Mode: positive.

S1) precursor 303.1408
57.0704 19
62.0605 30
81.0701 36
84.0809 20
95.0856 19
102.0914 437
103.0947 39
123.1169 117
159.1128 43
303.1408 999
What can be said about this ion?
Best ion formula, uncertain: C12H24NaO7+. Another ion of the same compound would help confirm this. Retention time: 56 s.

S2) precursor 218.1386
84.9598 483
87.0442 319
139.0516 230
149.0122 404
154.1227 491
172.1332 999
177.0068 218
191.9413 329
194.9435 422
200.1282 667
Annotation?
The ion is C10H20NO4+. Retention time: 56 s.

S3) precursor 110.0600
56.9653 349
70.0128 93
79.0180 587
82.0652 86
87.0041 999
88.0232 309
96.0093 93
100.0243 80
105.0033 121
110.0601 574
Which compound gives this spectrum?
Best ion formula, uncertain: C6H8NO+. A better scan would help confirm this. Much of the strong signal is not assigned to this ion. Retention time: 57 s.

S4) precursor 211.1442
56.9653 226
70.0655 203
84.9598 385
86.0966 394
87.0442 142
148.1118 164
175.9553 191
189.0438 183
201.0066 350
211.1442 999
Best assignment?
The ion is C11H19N2O2+. Retention time: 58 s.

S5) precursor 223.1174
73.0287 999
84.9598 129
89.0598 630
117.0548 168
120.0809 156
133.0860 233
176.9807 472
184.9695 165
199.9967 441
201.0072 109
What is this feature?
Fragments with one fitting formula: 120.0809 C8H10N+, 117.0548 C5H9O3+, 89.0598 C4H9O2+, 73.0287 C3H5O2+. No formula scored well. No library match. Retention time: 59 s.

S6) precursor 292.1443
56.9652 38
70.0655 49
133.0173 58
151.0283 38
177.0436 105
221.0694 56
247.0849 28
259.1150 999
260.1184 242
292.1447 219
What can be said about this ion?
Best ion formula, uncertain: C13H23N3NaOS+. Another ion of the same compound would help confirm this. Retention time: 59 s.

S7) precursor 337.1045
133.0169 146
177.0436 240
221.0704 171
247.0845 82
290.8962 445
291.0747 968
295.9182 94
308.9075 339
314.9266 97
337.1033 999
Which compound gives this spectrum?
Best ion formula, uncertain: C18H18NaO5+. Another ion of the same compound would help confirm this. Much of the strong signal is not assigned to this ion. Retention time: 60 s.

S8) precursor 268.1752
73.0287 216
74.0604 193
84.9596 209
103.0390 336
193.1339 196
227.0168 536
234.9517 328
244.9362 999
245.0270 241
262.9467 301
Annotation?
Best ion formula, uncertain: C11H26NO6+. This spectrum alone may not be enough to confirm it. Much of the strong signal is not assigned to this ion. Retention time: 61 s.

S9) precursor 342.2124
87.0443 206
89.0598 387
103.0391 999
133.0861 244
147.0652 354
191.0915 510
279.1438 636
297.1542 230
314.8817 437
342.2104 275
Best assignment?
C14H32NO8+; most likely C14H28O8 as [M+NH4]+. No structure assigned. Retention time: 62 s.
Chance of each structure for C14H28O8 [M+NH4]+: CCOC(=O)COCCOCCOCCOCCOCCO 7% | CCOC(COCCOCCOCCOCC(=O)O)OCC (in silico) 5% | none of these 88%
Fragment ions: 87.0443 C4H7O2+ | 89.0598 C4H9O2+ | 103.0391 C4H7O3+ | 147.0652 C6H11O4+ | 279.1438 C12H23O7+ (loss of C2H9NO) | 297.1542 C12H25O8+ (loss of C2H7N) | 342.2104 C14H32NO8+ precursor

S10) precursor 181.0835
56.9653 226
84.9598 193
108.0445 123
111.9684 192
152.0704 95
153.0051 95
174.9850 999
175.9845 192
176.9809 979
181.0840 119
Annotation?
No formula scored well. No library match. Retention time: 62 s.

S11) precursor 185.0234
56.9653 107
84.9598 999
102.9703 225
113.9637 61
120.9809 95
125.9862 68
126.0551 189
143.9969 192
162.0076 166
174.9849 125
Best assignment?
Likely calcium adduct ion: CaC5H9N2O3+. Retention time: 63 s.

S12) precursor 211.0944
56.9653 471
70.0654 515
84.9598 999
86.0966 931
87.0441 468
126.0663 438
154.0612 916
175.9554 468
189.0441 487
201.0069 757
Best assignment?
Fragments with one fitting formula: 87.0441 C4H7O2+, 70.0654 C4H8N+. No formula scored well. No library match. Retention time: 63 s.

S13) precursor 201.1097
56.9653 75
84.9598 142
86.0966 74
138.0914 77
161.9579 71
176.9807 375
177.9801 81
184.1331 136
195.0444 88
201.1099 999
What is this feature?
No formula scored well. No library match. Retention time: 63 s.

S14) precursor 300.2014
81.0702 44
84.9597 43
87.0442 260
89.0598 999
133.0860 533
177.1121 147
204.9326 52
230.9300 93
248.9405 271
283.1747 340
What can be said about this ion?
[M+NH4]+ of C12H26O7, probably Hexaethylene glycol, OCCOCCOCCOCCOCCOCCO. Likely class: Organooxygen compounds. Retention time: 63 s.
Chance of each structure for C12H26O7 [M+NH4]+: Hexaethylene glycol, OCCOCCOCCOCCOCCOCCO 90% | none of these 10%
Fragment ions: 81.0702 C6H9+ | 87.0442 C4H7O2+ | 89.0598 C4H9O2+ | 283.1747 C12H27O7+ (loss of NH3)

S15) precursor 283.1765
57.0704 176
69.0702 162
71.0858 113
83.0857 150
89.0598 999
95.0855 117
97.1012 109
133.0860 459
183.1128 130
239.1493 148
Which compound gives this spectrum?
Likely Hexaethylene glycol, OCCOCCOCCOCCOCCOCCO or a close isomer (C12H26O7, [M+H]+). Retention time: 63 s.
Chance of each structure for C12H26O7 [M+H]+: Hexaethylene glycol, OCCOCCOCCOCCOCCOCCO 49% | none of these 51%
Fragment ions: 57.0704 C4H9+ | 69.0702 C5H9+ | 71.0858 C5H11+ | 83.0857 C6H11+ | 89.0598 C4H9O2+ | 95.0855 C7H11+ | 97.1012 C7H13+ | 239.1493 C10H23O6+ (loss of C2H4O)

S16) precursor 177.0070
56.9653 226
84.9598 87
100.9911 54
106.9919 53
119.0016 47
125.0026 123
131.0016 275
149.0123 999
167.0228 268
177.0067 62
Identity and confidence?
Reads as metal adduct ion. Retention time: 64 s.

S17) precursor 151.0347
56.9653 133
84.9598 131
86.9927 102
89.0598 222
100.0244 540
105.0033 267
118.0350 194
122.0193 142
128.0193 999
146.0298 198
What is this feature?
Likely magnesium adduct ion: MgC5H7N2O2+. Retention time: 64 s.

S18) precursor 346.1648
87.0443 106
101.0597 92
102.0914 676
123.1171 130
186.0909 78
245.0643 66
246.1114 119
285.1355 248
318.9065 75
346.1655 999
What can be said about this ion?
Best ion formula, uncertain: C19H24NO5+. This spectrum alone may not be enough to confirm it. Retention time: 64 s.
Fragment ions: 87.0443 C4H7O2+ | 101.0597 C5H9O2+ | 123.1171 C9H15+ | 186.0909 C12H12NO+ | 246.1114 C14H16NO3+ | 285.1355 C17H19NO3+• | 346.1655 C19H24NO5+ precursor

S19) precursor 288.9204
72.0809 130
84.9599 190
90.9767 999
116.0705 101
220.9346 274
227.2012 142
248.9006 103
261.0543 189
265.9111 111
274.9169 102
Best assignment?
Reads as inorganic or metal-containing ion. A better scan would help confirm this. Retention time: 65 s.

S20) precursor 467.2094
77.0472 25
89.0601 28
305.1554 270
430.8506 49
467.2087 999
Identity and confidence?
C18H36NaO12+; most likely C18H36O12 as [M+Na]+. No structure assigned. A better scan would help confirm this. Retention time: 66 s.
Chance of each structure for C18H36O12 [M+Na]+: OCCOCCOCCOCCOCCOCCOC1OC(CO)C(O)C(O)C1O (in silico) 11% | none of these 89%
Fragment ions: 89.0601 C4H9O2+ | 305.1554 C12H26NaO7+ | 467.2087 C18H36NaO12+ precursor

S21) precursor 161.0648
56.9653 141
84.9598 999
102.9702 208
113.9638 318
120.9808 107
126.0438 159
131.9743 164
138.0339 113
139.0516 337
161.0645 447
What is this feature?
No formula scored well. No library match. Retention time: 67 s.

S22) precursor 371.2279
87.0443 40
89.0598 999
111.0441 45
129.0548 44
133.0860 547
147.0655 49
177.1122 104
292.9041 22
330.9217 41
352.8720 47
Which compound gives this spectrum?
[M+H]+ of C16H34O9, probably Octaethylene glycol, OCCOCCOCCOCCOCCOCCOCCOCCO. Retention time: 67 s.
Chance of each structure for C16H34O9 [M+H]+: Octaethylene glycol, OCCOCCOCCOCCOCCOCCOCCOCCO 90% | none of these 10%
Fragment ions: 87.0443 C4H7O2+ | 89.0598 C4H9O2+ | 111.0441 C6H7O2+ | 129.0548 C6H9O3+ | 147.0655 C6H11O4+ | 177.1122 C8H17O4+

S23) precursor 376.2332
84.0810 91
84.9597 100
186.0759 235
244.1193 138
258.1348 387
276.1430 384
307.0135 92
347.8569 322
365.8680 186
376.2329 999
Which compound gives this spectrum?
Fragments with one fitting formula: 84.0810 C5H10N+. No formula scored well. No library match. Retention time: 68 s.

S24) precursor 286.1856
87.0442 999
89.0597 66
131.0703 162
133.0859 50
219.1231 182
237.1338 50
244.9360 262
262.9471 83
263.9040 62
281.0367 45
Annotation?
Best ion formula, uncertain: C11H28NO7+. Retention time: 68 s.
Chance of each structure for C11H24O7 [M+NH4]+: COC(O)COCCOCCOCCOCCO 47% | none of these 53%
Fragment ions: 87.0442 C4H7O2+ | 89.0597 C4H9O2+ | 131.0703 C6H11O3+ | 219.1231 C10H19O5+ (loss of CH9NO2) | 237.1338 C10H21O6+ (loss of CH7NO)

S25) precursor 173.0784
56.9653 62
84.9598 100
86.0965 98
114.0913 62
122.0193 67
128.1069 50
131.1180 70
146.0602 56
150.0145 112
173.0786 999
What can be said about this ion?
No formula scored well. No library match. Retention time: 69 s.

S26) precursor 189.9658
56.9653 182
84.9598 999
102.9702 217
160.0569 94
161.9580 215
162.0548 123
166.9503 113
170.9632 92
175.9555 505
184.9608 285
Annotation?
Reads as inorganic or metal-containing ion. Retention time: 69 s.

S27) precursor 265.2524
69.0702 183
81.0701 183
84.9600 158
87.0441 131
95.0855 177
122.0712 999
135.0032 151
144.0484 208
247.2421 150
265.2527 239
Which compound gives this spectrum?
Neutral losses: H2O to 247.2421. Fragments with one fitting formula: 95.0855 C7H11+, 81.0701 C6H9+, 69.0702 C5H9+. No formula scored well. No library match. Retention time: 69 s.

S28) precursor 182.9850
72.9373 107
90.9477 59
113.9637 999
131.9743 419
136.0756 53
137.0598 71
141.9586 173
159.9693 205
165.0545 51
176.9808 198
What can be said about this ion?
Reads as inorganic or metal-containing ion. Retention time: 70 s.

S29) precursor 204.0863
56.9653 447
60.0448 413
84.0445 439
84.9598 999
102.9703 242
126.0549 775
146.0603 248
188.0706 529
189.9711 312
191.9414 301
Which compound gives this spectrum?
The ion is C8H14NO5+. A better scan would help confirm this. Much of the strong signal is not assigned to this ion. Retention time: 70 s.

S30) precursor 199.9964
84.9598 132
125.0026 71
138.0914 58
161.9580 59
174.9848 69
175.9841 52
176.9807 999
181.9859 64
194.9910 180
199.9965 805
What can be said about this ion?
Reads as inorganic or metal-containing ion. Retention time: 71 s.

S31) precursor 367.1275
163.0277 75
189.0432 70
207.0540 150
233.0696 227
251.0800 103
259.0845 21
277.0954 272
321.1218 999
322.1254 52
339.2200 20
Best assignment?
[M+Na]+ of C18H20N2O5; a weak lead is Tyr-Tyr, NC(Cc1ccc(O)cc1)C(=O)NC(Cc1ccc(O)cc1)C(=O)O or something close to it. Another ion of the same compound would help confirm this. Retention time: 71 s.
Fragment ions: 189.0432 C11H6N2Na+ | 207.0540 C11H8N2NaO+ | 321.1218 C17H18N2NaO3+ (loss of CH2O2)

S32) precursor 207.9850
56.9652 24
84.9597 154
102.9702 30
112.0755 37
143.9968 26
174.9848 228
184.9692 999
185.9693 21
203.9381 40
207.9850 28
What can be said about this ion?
Reads as inorganic or metal-containing ion. Retention time: 72 s.

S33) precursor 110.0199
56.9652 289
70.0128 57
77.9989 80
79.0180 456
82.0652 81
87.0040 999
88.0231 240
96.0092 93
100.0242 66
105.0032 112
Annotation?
Likely magnesium adduct ion: MgC2H4N3O+. A better scan would help confirm this. Retention time: 72 s.

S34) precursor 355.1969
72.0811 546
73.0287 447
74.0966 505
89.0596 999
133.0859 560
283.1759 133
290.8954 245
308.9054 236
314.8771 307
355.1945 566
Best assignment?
C15H31O9+; most likely C15H30O9 as [M+H]+. No structure assigned. A better scan would help confirm this. Retention time: 72 s.
Chance of each structure for C15H30O9 [M+H]+: O=COCCOCCOCCOCCOCCOCCOCCO (in silico) 14% | none of these 86%
Fragment ions: 73.0287 C3H5O2+ | 89.0596 C4H9O2+ | 283.1759 C12H27O7+ (loss of C3H4O2) | 355.1945 C15H31O9+ precursor

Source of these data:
Species: Homo sapiens
MS platform: Q Exactive
Study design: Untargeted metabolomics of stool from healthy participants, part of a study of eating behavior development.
Material: stool
Method: C18 RP-UHPLC, Q Exactive, positive mode
Clinical group: healthy
Extract: ethanol-water (9:1)
Study: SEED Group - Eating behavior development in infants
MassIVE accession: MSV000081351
